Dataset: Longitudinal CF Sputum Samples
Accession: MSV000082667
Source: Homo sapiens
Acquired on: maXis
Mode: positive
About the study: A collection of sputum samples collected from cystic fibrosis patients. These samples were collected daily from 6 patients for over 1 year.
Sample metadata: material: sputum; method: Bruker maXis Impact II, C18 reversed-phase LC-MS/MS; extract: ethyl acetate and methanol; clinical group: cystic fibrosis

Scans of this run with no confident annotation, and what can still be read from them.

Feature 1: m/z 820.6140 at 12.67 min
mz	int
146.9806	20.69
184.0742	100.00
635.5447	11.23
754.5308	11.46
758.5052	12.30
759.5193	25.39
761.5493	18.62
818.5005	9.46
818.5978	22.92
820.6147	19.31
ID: Tentative composition C48H87NO7P+. This scan alone may not settle the call.

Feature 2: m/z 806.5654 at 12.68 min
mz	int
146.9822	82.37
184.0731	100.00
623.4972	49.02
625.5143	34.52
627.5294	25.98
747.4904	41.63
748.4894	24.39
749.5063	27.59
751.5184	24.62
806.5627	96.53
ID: C46H81NO8P+; most likely C46H80NO8P as [M+H]+. No structure assigned. Likely class: Glycerophospholipids. Confidence 0.89.
Peaks:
- m/z 806.5627 C46H81NO8P+ precursor
- m/z 749.5063 C43H74O8P+ loss of C3H7N
- m/z 748.4894 C42H71NO8P+ loss of C4H10
- m/z 747.4904 C43H72O8P+ loss of C3H9N

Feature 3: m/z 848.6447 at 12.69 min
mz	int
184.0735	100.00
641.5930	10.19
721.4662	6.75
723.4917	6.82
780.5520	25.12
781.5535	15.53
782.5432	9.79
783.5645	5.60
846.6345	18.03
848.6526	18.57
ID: Tentative composition C48H92NNaO7P+. Likely class: Glycerophospholipids. This scan alone may not settle the call. Confidence 0.78.

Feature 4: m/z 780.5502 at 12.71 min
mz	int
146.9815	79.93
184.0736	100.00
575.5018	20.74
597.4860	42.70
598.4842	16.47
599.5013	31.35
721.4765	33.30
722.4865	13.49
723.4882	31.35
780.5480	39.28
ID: Tentative composition C42H80NNaO8P+. Likely class: Glycerophospholipids. Confidence 0.62.
Peaks:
- m/z 780.5480 C42H80NNaO8P+ precursor
- m/z 723.4882 C39H73NaO8P+ loss of C3H7N
- m/z 722.4865 C39H72NaO8P+•
- m/z 721.4765 C39H71NaO8P+ loss of C3H9N
- m/z 146.9815 C2H5NaO4P+

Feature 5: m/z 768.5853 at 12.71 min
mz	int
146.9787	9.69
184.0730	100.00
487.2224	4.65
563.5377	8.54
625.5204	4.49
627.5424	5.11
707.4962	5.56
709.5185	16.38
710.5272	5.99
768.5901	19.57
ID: Tentative composition C44H83NO7P+. This scan alone may not settle the call. Confidence 0.71.
Peaks:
- m/z 768.5901 C44H83NO7P+ precursor
- m/z 709.5185 C41H74O7P+ loss of C3H9N
- m/z 625.5204 C41H69O4+
- m/z 563.5377 C37H71O3+

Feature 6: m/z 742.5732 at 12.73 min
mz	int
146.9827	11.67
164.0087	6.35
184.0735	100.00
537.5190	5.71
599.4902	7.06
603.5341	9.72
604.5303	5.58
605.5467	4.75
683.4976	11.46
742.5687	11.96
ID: Likely the lipid PC O-34:3 (C42H80NO7P, [M+H]+). Confidence 0.73.
Peaks:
- m/z 742.5687 C42H81NO7P+ precursor
- m/z 683.4976 C39H72O7P+ loss of C3H9N
- m/z 605.5467 C39H73O4+
- m/z 604.5303 C38H70NO4+
- m/z 603.5341 C39H71O4+

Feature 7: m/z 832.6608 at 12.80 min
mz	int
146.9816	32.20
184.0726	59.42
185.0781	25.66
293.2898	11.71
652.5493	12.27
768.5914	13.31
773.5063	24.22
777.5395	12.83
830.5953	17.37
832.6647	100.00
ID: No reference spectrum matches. No confident formula.

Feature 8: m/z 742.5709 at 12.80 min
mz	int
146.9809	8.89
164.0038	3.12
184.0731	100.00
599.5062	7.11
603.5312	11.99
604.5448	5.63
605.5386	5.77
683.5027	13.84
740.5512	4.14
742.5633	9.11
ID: C42H81NO7P+; most likely C42H80NO7P as [M+H]+. No structure assigned. Likely class: Glycerophospholipids. This scan alone may not settle the call. Confidence 0.87.
Peaks:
- m/z 683.5027 C39H72O7P+ loss of C3H9N
- m/z 604.5448 C35H75NO4P+
- m/z 603.5312 C39H71O4+

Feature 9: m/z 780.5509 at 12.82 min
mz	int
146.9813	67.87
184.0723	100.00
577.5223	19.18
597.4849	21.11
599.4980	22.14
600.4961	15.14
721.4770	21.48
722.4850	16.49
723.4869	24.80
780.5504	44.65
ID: Tentative composition C42H80NNaO8P+. Likely class: Glycerophospholipids. Confidence 0.62.
Peaks:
- m/z 780.5504 C42H80NNaO8P+ precursor
- m/z 722.4850 C39H72NaO8P+•
- m/z 721.4770 C39H71NaO8P+ loss of C3H9N
- m/z 599.4980 C37H68NaO4+
- m/z 577.5223 C40H67NO+•
- m/z 146.9813 C2H5NaO4P+

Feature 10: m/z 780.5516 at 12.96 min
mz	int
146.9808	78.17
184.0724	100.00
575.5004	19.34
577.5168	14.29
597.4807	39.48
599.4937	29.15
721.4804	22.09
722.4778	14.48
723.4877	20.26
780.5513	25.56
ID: Tentative composition C42H80NNaO8P+. Likely class: Glycerophospholipids. Confidence 0.62.
Peaks:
- m/z 780.5513 C42H80NNaO8P+ precursor
- m/z 721.4804 C39H71NaO8P+ loss of C3H9N
- m/z 146.9808 C2H5NaO4P+

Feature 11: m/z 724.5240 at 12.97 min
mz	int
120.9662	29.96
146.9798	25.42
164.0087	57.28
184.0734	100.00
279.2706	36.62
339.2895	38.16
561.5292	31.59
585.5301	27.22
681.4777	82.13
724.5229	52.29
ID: Composition C41H75NO7P+; not identified further. This scan alone may not settle the call.

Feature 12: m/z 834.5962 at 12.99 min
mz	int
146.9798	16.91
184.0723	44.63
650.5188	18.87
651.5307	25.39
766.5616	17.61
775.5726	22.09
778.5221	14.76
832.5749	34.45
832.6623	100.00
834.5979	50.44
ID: Tentative composition C48H85NO8P+.

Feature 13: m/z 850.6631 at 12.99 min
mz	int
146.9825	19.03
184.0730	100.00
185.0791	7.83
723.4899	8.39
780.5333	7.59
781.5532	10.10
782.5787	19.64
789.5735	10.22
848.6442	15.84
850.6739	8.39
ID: Likely the lipid PC O-42:5 (C50H92NO7P, [M+H]+). Confidence 0.75.

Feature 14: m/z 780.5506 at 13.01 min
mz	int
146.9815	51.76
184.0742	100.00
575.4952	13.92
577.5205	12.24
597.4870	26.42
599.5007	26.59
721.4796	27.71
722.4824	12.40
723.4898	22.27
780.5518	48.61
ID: Tentative composition C42H80NNaO8P+. Likely class: Glycerophospholipids. Confidence 0.62.
Peaks:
- m/z 780.5518 C42H80NNaO8P+ precursor
- m/z 723.4898 C39H73NaO8P+ loss of C3H7N
- m/z 721.4796 C39H71NaO8P+ loss of C3H9N
- m/z 146.9815 C2H5NaO4P+

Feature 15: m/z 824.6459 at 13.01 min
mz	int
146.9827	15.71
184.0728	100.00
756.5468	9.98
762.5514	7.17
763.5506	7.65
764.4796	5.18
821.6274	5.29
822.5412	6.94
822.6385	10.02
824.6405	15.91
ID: Likely the lipid PC O-40:4 (C48H90NO7P, [M+H]+). This scan alone may not settle the call. Confidence 0.77.

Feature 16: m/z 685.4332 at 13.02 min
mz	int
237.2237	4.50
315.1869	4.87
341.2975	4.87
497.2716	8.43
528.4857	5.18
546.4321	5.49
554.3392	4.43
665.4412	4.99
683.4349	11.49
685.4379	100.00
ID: Tentative composition C42H63NaO4P+. This scan alone may not settle the call.

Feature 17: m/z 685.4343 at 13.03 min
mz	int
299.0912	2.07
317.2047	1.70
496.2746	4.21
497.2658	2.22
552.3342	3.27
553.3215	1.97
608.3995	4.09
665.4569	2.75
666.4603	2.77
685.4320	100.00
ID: Tentative composition C42H63NaO4P+. Another ion of the same compound would help confirm this.

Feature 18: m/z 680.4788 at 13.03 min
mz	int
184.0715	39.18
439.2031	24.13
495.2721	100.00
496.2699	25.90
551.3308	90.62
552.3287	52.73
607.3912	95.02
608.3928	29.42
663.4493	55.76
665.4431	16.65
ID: Tentative composition C42H67NO4P+. This scan alone may not settle the call.

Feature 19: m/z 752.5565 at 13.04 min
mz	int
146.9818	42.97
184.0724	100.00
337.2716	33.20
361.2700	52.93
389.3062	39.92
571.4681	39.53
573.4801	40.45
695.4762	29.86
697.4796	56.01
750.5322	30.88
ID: Tentative composition C41H80NNaO7P+. Likely class: Glycerophospholipids. Another ion of the same compound would help confirm this. Confidence 0.86.
Peaks:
- m/z 571.4681 C35H64NaO4+
- m/z 361.2700 C21H38NaO3+
- m/z 146.9818 C2H5NaO4P+

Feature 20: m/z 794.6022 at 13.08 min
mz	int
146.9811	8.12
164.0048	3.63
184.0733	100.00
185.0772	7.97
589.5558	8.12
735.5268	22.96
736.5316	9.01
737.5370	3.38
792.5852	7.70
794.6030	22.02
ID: Tentatively the lipid PC O-38:5 (C46H84NO7P, [M+H]+). This scan alone may not settle the call. Confidence 0.68.
Peaks:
- m/z 794.6030 C46H85NO7P+ precursor
- m/z 735.5268 C43H76O7P+ loss of C3H9N
- m/z 589.5558 C39H73O3+

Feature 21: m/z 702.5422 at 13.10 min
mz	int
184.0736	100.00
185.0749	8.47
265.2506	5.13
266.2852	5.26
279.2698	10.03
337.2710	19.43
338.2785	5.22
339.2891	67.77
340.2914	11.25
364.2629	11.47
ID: Composition C39H77NO7P+; not identified further. Likely class: Glycerophospholipids. This scan alone may not settle the call. Confidence 0.94.
Peaks:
- m/z 364.2629 C25H34NO+
- m/z 339.2891 C21H39O3+
- m/z 266.2852 C18H36N+
- m/z 265.2506 C18H33O+

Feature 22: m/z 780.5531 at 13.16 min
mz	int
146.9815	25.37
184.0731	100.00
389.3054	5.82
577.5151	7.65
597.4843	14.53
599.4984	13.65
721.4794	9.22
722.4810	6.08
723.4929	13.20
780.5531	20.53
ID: Tentative composition C42H80NNaO8P+. Likely class: Glycerophospholipids. Confidence 0.62.
Peaks:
- m/z 780.5531 C42H80NNaO8P+ precursor
- m/z 723.4929 C39H73NaO8P+ loss of C3H7N
- m/z 721.4794 C39H71NaO8P+ loss of C3H9N
- m/z 599.4984 C37H68NaO4+
- m/z 389.3054 C25H41O3+
- m/z 146.9815 C2H5NaO4P+

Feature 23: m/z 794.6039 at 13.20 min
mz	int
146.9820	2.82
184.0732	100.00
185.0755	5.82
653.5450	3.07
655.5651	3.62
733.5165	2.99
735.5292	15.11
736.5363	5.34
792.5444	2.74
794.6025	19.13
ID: Tentatively the lipid PC O-38:5 (C46H84NO7P, [M+H]+). This scan alone may not settle the call. Confidence 0.63.
Peaks:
- m/z 794.6025 C46H85NO7P+ precursor
- m/z 735.5292 C43H76O7P+ loss of C3H9N

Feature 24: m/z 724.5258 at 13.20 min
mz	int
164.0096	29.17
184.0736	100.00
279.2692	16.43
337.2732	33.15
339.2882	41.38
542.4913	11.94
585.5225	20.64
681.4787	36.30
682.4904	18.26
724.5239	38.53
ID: Composition C41H75NO7P+; not identified further. Likely class: Glycerophospholipids. This scan alone may not settle the call. Confidence 0.95.
Peaks:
- m/z 724.5239 C41H75NO7P+ precursor
- m/z 682.4904 C39H71O7P+•
- m/z 585.5225 C39H69O3+
- m/z 542.4913 C36H64NO2+
- m/z 339.2882 C21H39O3+
- m/z 337.2732 C21H37O3+
- m/z 279.2692 C19H35O+
- m/z 164.0096 C4H7NO4P+

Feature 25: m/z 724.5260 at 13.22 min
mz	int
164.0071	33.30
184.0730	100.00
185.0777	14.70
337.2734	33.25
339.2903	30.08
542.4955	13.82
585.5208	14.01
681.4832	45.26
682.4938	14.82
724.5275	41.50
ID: Composition C41H75NO7P+; not identified further. Likely class: Glycerophospholipids. This scan alone may not settle the call. Confidence 0.97.
Peaks:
- m/z 724.5275 C41H75NO7P+ precursor
- m/z 682.4938 C39H71O7P+•
- m/z 681.4832 C39H70O7P+ loss of C2H5N
- m/z 585.5208 C39H69O3+
- m/z 339.2903 C21H39O3+
- m/z 337.2734 C21H37O3+

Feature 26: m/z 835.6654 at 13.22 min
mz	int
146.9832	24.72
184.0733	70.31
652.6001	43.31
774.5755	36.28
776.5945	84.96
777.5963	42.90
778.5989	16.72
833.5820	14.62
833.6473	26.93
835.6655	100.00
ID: C47H93N2NaO6P+; most likely C47H93N2O6P as [M+Na]+. No structure assigned. Likely class: Sphingolipids. Confidence 0.90.
Peaks:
- m/z 835.6655 C47H93N2NaO6P+ precursor
- m/z 776.5945 C44H84NNaO6P+ loss of C3H9N
- m/z 146.9832 C4H4O4P+

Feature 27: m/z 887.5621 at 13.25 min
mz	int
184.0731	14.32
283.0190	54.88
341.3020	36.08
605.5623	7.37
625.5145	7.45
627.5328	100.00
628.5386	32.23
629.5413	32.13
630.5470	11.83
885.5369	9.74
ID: Tentatively the lipid PI 38:4 (C47H83O13P, [M+H]+). This scan alone may not settle the call. Confidence 0.69.
Peaks:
- m/z 627.5328 C41H71O4+

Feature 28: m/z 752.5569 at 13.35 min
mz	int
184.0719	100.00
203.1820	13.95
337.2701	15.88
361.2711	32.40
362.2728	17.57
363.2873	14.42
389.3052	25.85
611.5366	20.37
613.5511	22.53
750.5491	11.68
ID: Tentative composition C43H79NO7P+. Likely class: Glycerophospholipids. Confidence 0.87.
Peaks:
- m/z 613.5511 C41H73O3+
- m/z 611.5366 C41H71O3+
- m/z 389.3052 C25H41O3+
- m/z 363.2873 C23H39O3+
- m/z 361.2711 C23H37O3+
